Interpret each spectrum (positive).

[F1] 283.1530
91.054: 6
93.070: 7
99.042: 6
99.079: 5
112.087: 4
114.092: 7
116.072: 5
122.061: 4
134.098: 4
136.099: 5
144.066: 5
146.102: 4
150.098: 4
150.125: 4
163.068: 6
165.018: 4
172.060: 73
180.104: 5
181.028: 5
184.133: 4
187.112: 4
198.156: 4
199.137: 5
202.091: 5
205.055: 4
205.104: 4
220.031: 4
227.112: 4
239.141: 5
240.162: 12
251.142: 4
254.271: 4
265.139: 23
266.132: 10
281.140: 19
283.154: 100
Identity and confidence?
Ion formula probably C15H23O5+. This scan alone may not settle the call. RT = 166 s

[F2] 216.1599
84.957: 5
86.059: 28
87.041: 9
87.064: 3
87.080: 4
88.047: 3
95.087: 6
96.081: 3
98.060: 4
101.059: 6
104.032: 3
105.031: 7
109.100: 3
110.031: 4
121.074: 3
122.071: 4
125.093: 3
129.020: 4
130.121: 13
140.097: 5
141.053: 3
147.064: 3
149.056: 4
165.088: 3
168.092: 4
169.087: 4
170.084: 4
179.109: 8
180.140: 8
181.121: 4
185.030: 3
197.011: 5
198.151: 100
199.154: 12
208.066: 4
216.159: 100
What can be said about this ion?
The ion is C11H22NO3+. This scan alone may not settle the call. RT = 163 s

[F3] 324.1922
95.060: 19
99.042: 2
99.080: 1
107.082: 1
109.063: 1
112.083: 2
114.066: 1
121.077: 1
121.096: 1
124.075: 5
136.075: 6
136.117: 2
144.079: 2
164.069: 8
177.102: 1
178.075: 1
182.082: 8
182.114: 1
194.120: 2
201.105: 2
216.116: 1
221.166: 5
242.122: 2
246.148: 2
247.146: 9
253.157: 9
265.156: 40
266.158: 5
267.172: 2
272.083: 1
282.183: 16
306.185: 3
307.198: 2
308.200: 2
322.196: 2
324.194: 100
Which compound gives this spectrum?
Ion formula probably C16H26N3O4+. Estimated probability 0.83. RT = 168 s.
Annotated peaks: 95.060 C5H7N2+; 124.075 C7H10NO+; 136.075 C8H10NO+; 182.082 C9H12NO3+; 221.166 C13H21N2O+; 246.148 C15H20NO2+; 247.146 C14H19N2O2+; 265.156 C14H21N2O3+; 267.172 C14H23N2O3+; 324.194 C16H26N3O4+ (precursor)

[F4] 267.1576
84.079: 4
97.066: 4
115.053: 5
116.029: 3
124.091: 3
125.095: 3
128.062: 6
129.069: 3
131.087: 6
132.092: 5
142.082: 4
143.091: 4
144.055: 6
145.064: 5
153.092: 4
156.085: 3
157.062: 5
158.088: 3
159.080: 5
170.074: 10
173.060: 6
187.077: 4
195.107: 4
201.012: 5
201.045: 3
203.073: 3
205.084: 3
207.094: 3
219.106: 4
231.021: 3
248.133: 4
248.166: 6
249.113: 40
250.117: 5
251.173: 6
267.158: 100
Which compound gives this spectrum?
Ion formula probably C15H23O4+. This scan alone may not settle the call. RT = 169 s

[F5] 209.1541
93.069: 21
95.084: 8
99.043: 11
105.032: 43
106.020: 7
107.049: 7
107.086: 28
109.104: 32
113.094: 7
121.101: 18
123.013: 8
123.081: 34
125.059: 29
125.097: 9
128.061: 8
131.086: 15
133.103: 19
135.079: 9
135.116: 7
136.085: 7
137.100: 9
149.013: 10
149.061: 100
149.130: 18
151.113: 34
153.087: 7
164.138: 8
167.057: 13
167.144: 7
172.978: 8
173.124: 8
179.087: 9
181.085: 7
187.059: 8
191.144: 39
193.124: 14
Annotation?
The ion is C13H21O2+. Estimated probability 1.00. RT = 176 s.
Annotated peaks: 93.069 C7H9+; 99.043 C5H7O2+; 105.032 C7H5O+; 107.049 C7H7O+; 107.086 C8H11+; 121.101 C9H13+; 123.081 C8H11O+; 125.059 C7H9O2+; 125.097 C8H13O+; 131.086 C10H11+; 135.079 C9H11O+; 135.116 C10H15+; 151.113 C10H15O+; 167.144 C11H19O+; 191.144 C13H19O+
Structure candidates for C13H20O2 [M+H]+, most likely first: 27% CC(=O)C=CC12OC1(C)CCCC2(C)C; 5% Nectriatone C, CC(=O)C=CC1(C)C(C)CCC(=O)C1C; 3% 4-(5-hydroxy-2,6,6-trimethylcyclohexen-1-yl)but-3-en-2-one, CC(=O)C=CC1=C(C)CCC(O)C1(C)C; 3% hydroxy-beta-ionone, CC(=O)C=CC1=C(C)CC(O)CC1(C)C; 62% other

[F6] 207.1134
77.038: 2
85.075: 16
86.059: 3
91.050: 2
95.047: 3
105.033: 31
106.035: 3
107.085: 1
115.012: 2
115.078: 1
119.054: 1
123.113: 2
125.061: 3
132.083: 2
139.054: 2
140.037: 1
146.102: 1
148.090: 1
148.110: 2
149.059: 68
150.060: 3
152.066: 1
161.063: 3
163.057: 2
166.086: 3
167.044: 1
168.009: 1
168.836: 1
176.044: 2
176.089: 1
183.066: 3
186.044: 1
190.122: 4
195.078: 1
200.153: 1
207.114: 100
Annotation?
Likely formula C11H14N2O2 ([M+H]+, ion C11H15N2O2+). Estimated probability 0.83. RT = 162 s.
Annotated peaks: 85.075 C4H9N2+; 86.059 C4H8NO+; 105.033 C7H5O+; 149.059 C9H9O2+; 166.086 C9H12NO2+; 207.114 C11H15N2O2+ (precursor)
Structure candidates for C11H14N2O2 [M+H]+, most likely first: 5% CC(N)=NCCOC(=O)c1ccccc1 (in silico); 5% 2-(methyliminomethylamino)ethyl benzoate, CN=CNCCOC(=O)c1ccccc1; 90% other

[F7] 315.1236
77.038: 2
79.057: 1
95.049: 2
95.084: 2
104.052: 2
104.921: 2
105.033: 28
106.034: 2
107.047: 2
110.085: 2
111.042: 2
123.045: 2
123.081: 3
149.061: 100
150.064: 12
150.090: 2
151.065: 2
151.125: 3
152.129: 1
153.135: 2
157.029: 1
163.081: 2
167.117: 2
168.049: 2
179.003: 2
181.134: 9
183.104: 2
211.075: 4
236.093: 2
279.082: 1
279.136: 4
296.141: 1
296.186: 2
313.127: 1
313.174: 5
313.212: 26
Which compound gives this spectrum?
Likely formula C18H18O5 ([M+H]+, ion C18H19O5+). This scan alone may not settle the call. Estimated probability 0.76. RT = 168 s.
Annotated peaks: 105.033 C7H5O+; 149.061 C9H9O2+; 211.075 C14H11O2+
Structure candidates for C18H18O5 [M+H]+, most likely first: 40% Diethylene glycol dibenzoate, O=C(OCCOCCOC(=O)c1ccccc1)c1ccccc1; 60% other

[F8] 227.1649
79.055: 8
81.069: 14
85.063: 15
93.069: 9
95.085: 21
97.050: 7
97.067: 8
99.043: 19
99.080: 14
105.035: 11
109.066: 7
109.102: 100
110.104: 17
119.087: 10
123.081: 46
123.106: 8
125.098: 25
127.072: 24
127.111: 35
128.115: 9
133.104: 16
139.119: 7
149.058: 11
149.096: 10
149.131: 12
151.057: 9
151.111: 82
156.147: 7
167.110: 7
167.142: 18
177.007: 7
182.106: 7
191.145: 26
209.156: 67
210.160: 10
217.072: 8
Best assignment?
Likely formula C13H22O3 ([M+H]+, ion C13H23O3+). This scan alone may not settle the call. Estimated probability 0.92. RT = 174 s.
Annotated peaks: 79.055 C6H7+; 93.069 C7H9+; 95.085 C7H11+; 99.080 C6H11O+; 109.102 C8H13+; 119.087 C9H11+; 123.081 C8H11O+; 127.111 C8H15O+; 149.096 C10H13O+; 151.111 C10H15O+; 167.142 C11H19O+

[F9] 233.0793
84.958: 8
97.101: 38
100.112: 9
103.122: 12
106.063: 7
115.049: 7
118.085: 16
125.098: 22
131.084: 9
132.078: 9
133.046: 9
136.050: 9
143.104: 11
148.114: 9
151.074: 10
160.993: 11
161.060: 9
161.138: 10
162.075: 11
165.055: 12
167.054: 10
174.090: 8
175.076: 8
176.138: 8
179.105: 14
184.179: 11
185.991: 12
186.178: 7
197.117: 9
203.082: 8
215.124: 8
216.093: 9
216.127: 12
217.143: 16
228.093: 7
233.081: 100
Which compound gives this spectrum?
Low-mass fragments fit 118.085 C5H12NO2+, 115.049 C4H7N2O2+, 100.112 C6H14N+, 97.101 C7H13+. RT = 168 s

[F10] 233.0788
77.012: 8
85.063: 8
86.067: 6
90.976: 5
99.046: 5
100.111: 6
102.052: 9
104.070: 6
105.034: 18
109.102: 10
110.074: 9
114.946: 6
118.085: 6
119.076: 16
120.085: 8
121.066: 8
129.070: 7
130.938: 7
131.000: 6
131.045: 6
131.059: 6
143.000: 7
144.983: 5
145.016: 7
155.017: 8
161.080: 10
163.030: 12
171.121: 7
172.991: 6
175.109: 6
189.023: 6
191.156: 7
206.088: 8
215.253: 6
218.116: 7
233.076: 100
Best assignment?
Low-mass fragments fit 129.070 C10H9+, 121.066 C8H9O+, 109.102 C8H13+, 104.070 C4H10NO2+, 100.111 C6H14N+. RT = 171 s

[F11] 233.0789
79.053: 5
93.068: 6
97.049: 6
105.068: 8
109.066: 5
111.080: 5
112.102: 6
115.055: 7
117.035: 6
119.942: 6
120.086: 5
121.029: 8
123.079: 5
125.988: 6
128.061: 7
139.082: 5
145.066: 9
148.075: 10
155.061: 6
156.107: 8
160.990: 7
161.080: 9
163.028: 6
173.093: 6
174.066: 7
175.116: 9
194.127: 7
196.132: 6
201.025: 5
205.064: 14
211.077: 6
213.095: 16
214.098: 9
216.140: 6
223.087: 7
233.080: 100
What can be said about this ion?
Ion formula probably C11H14NaO4+. This scan alone may not settle the call. RT = 173 s

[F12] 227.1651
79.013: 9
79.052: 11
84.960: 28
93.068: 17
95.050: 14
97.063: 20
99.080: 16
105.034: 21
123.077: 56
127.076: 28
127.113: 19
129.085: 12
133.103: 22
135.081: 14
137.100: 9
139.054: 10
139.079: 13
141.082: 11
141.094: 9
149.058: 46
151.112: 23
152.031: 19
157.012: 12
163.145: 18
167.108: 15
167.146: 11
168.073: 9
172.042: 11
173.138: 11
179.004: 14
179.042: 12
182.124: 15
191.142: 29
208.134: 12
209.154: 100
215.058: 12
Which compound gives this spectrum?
The ion is C13H23O3+. Much of the strong signal is not assigned to this ion. RT = 172 s

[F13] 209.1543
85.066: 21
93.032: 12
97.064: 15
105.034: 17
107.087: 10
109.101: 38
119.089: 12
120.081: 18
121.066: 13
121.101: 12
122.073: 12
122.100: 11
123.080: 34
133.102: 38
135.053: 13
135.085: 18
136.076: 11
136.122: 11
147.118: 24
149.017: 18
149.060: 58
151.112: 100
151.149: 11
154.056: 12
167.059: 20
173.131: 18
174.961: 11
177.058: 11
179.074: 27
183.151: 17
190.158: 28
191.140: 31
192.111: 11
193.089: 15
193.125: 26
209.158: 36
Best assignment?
Low-mass fragments fit 133.102 C10H13+, 121.101 C9H13+, 109.101 C8H13+. RT = 175 s

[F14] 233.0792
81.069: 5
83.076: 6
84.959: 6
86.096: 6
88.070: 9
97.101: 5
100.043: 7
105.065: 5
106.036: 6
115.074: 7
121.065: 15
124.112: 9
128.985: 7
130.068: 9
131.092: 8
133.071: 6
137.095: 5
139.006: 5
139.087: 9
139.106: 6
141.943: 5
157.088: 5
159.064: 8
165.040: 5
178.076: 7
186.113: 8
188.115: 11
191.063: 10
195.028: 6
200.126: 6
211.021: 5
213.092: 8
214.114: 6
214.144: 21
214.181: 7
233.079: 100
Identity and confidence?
Low-mass fragments fit 121.065 C8H9O+, 97.101 C7H13+, 86.096 C5H12N+. RT = 166 s

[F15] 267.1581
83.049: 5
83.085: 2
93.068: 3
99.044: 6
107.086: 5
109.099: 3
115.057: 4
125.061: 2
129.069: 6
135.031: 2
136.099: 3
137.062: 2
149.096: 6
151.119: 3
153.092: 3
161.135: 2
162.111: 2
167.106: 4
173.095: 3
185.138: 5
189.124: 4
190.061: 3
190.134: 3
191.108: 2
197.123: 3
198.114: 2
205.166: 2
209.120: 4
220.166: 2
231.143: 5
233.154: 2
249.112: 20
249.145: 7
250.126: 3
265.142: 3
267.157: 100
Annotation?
The ion is C15H23O4+. This scan alone may not settle the call. RT = 172 s

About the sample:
Species: Homo sapiens
Mass spectrometer: maXis
Sample metadata: material: stool; recent antibiotic use: <1 month; extract: ethanol extraction
Title: CMI - UVA Fecal Metabolomics 10.11.2018
Keywords: CMI, GNPS, Fecal, Metabolomics
Repository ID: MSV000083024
